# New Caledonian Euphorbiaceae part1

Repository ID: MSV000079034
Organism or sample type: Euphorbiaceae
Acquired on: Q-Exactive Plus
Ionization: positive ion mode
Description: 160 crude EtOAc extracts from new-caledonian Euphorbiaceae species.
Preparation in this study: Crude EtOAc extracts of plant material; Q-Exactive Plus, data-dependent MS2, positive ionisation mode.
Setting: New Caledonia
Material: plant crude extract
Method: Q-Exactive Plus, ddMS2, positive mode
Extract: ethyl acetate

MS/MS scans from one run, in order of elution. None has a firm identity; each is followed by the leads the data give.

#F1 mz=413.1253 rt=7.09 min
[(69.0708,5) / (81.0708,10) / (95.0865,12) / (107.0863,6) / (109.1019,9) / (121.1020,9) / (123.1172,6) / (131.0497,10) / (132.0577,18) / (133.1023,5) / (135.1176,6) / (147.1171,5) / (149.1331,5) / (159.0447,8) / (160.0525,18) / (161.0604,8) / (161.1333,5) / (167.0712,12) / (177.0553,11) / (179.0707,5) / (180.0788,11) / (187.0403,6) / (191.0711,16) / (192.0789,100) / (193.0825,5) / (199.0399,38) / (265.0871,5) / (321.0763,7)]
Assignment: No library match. No formula scored well. Fragments with one fitting formula: 109.1019 C8H13+, 107.0863 C8H11+, 95.0865 C7H11+, 81.0708 C6H9+.

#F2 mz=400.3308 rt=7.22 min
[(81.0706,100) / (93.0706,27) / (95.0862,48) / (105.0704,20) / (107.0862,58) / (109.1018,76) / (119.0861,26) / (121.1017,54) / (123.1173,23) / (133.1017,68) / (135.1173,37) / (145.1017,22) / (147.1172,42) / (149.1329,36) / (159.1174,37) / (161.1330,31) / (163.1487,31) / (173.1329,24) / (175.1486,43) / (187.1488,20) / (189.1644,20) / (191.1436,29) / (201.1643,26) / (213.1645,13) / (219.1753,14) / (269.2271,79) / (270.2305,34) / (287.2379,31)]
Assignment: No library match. No formula scored well. Fragments with one fitting formula: 119.0861 C9H11+, 109.1018 C8H13+, 107.0862 C8H11+, 105.0704 C8H9+, 95.0862 C7H11+, 93.0706 C7H9+, 81.0706 C6H9+.

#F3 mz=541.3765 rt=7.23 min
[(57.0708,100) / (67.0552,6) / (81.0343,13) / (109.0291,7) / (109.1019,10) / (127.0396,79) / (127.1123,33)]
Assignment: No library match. No formula scored well. Fragments with one fitting formula: 127.1123 C8H15O+, 127.0396 C6H7O3+, 109.1019 C8H13+, 109.0291 C6H5O2+, 81.0343 C5H5O+, 67.0552 C5H7+, 57.0708 C4H9+.

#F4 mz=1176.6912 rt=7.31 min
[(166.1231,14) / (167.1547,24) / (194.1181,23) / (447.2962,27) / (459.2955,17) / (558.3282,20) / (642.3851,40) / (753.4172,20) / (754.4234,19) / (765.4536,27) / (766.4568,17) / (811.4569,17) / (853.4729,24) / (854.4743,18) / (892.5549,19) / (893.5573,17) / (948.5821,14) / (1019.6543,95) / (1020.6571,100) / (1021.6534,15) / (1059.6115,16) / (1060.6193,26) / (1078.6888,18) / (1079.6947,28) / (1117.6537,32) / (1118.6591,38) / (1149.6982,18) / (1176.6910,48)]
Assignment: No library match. No formula scored well. Fragments with one fitting formula: 167.1547 C10H19N2+.

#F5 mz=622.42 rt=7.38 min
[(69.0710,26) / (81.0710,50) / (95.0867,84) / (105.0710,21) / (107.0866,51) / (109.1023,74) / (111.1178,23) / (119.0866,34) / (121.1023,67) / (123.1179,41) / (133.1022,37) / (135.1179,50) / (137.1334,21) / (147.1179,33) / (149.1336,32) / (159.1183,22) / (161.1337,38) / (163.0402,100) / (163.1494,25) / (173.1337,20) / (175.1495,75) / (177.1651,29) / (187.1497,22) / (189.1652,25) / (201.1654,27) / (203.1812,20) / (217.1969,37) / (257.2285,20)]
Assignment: Ion C39H57O6+, likely [M+H]+ of C39H56O6; structure open. The selected precursor is its M+1 isotope peak. Estimated probability 0.73.

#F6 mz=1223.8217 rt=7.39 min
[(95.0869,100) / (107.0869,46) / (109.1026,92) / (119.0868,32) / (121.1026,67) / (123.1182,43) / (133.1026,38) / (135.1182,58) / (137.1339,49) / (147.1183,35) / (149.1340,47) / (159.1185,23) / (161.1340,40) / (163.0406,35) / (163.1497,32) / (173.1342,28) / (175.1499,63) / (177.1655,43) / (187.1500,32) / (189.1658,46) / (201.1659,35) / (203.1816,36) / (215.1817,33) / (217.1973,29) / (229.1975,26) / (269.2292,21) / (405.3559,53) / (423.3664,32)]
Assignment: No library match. No formula scored well. Fragments with one fitting formula: 119.0868 C9H11+.

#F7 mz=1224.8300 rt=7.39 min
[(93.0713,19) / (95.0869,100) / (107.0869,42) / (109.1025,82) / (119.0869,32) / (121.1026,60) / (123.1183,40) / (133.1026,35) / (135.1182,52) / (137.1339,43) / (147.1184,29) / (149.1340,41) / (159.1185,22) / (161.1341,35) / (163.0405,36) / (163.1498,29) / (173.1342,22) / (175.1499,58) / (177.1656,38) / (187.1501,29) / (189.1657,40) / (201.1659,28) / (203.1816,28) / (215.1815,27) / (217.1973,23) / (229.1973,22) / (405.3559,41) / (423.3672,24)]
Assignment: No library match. No formula scored well.

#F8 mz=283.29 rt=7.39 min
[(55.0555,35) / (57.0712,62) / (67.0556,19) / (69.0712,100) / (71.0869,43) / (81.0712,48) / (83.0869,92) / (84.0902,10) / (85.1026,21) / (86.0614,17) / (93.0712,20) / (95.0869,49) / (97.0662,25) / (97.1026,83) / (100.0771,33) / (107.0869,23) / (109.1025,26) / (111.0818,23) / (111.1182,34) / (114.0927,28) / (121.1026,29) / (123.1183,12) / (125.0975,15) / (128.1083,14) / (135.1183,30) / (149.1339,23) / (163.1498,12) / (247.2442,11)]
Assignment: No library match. No formula scored well.

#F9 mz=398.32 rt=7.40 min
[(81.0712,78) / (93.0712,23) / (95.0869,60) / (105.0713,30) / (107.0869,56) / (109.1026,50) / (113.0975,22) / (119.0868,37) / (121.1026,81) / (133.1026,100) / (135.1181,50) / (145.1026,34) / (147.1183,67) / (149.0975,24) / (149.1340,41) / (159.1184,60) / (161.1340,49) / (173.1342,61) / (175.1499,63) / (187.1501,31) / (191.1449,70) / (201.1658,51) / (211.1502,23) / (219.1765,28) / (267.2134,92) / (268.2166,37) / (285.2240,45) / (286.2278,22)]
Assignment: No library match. No formula scored well. Fragments with one fitting formula: 119.0868 C9H11+.

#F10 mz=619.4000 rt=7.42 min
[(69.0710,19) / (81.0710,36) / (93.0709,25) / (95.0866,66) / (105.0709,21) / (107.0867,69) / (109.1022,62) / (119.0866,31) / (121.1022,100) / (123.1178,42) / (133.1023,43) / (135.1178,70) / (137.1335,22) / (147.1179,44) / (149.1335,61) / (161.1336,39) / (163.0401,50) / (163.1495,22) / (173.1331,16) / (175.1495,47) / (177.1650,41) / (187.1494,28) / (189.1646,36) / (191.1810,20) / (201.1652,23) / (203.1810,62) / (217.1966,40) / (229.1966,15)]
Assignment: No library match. No formula scored well. Fragments with one fitting formula: 137.1335 C10H17+, 119.0866 C9H11+, 109.1022 C8H13+, 107.0867 C8H11+, 105.0709 C8H9+, 95.0866 C7H11+, 93.0709 C7H9+, 81.0710 C6H9+, 69.0710 C5H9+.

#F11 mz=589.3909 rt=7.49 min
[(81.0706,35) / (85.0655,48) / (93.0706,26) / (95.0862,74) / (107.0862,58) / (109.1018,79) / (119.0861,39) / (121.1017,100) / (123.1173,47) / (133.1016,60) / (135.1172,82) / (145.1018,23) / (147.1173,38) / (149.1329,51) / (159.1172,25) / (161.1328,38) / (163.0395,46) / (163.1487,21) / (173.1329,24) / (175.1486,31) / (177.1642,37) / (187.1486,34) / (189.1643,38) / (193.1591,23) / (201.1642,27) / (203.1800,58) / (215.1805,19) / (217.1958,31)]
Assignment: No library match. No formula scored well. Fragments with one fitting formula: 119.0861 C9H11+, 109.1018 C8H13+, 107.0862 C8H11+, 95.0862 C7H11+, 93.0706 C7H9+, 85.0655 C5H9O+, 81.0706 C6H9+.

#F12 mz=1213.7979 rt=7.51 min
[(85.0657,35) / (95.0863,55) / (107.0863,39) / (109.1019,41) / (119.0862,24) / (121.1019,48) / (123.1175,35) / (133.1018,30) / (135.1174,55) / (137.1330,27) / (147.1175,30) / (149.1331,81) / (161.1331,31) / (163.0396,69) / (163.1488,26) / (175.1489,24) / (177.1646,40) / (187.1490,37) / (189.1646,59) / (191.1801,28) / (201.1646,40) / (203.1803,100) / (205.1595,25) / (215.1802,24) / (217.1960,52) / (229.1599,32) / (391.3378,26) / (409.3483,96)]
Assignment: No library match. No formula scored well. Fragments with one fitting formula: 137.1330 C10H17+, 119.0862 C9H11+, 109.1019 C8H13+, 107.0863 C8H11+, 95.0863 C7H11+, 85.0657 C5H9O+.

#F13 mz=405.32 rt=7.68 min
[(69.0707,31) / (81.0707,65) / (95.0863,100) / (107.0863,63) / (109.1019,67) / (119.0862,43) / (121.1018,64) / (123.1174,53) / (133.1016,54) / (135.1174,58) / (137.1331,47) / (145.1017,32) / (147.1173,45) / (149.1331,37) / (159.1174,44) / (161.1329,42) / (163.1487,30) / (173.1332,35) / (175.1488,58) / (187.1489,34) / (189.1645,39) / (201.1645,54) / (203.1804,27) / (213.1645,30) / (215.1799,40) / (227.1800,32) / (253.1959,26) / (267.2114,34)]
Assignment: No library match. No formula scored well. Fragments with one fitting formula: 137.1331 C10H17+, 119.0862 C9H11+, 109.1019 C8H13+, 107.0863 C8H11+, 95.0863 C7H11+, 81.0707 C6H9+, 69.0707 C5H9+.

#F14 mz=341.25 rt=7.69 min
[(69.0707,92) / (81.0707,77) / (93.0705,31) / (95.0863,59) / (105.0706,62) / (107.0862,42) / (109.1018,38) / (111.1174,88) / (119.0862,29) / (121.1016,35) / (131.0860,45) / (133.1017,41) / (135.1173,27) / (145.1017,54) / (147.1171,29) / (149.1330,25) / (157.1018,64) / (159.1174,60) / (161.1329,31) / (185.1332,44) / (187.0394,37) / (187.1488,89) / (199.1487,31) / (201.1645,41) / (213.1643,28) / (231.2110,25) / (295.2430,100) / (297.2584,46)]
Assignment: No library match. No formula scored well. Fragments with one fitting formula: 157.1018 C12H13+, 131.0860 C10H11+, 119.0862 C9H11+, 111.1174 C8H15+, 109.1018 C8H13+, 107.0862 C8H11+, 105.0706 C8H9+, 95.0863 C7H11+, 93.0705 C7H9+, 81.0707 C6H9+, 69.0707 C5H9+.

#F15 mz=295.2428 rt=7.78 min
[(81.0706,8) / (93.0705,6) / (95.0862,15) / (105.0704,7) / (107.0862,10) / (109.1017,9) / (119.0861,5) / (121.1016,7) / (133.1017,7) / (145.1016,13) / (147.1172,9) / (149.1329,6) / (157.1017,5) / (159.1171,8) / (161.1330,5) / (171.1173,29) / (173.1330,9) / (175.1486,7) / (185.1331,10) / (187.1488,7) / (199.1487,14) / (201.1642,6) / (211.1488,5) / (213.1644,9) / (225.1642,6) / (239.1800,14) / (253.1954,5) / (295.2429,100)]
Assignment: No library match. No formula scored well. Fragments with one fitting formula: 171.1173 C13H15+, 157.1017 C12H13+, 119.0861 C9H11+, 109.1017 C8H13+, 107.0862 C8H11+, 105.0704 C8H9+, 95.0862 C7H11+, 93.0705 C7H9+, 81.0706 C6H9+.

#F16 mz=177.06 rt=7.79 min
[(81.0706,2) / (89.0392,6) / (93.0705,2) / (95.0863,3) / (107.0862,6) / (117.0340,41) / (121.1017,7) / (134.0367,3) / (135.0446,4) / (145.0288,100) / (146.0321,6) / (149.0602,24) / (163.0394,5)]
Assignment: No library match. No formula scored well.

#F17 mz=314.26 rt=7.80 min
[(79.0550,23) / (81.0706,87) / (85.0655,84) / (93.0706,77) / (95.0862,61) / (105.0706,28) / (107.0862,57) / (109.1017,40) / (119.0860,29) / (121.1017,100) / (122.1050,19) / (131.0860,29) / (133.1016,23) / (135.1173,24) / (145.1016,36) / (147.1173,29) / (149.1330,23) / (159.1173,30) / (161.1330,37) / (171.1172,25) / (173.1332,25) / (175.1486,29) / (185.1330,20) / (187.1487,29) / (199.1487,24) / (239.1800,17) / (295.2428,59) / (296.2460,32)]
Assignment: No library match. No formula scored well. Fragments with one fitting formula: 171.1172 C13H15+, 131.0860 C10H11+, 119.0860 C9H11+, 109.1017 C8H13+, 107.0862 C8H11+, 105.0706 C8H9+, 95.0862 C7H11+, 93.0706 C7H9+, 85.0655 C5H9O+, 81.0706 C6H9+, 79.0550 C6H7+.

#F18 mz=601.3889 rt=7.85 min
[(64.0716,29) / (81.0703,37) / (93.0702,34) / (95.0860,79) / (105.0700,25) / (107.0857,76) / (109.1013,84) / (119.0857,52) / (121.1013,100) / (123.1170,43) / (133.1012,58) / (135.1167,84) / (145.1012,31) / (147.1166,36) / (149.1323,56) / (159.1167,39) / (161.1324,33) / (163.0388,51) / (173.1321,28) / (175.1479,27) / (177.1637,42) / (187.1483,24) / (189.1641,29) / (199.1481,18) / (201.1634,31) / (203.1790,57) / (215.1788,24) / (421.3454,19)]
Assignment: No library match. No formula scored well. Fragments with one fitting formula: 119.0857 C9H11+, 109.1013 C8H13+, 107.0857 C8H11+, 105.0700 C8H9+, 95.0860 C7H11+, 93.0702 C7H9+, 81.0703 C6H9+.

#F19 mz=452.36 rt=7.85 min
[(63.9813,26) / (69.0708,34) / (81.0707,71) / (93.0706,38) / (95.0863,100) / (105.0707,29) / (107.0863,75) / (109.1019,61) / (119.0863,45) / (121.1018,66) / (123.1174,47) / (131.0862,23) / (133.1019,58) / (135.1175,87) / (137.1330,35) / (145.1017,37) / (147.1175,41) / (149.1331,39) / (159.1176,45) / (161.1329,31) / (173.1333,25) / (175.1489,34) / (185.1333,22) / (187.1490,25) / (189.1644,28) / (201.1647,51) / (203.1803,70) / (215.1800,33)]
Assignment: Ion formula probably C31H47O2+. The selected precursor is its M+1 isotope peak. Estimated probability 0.82.
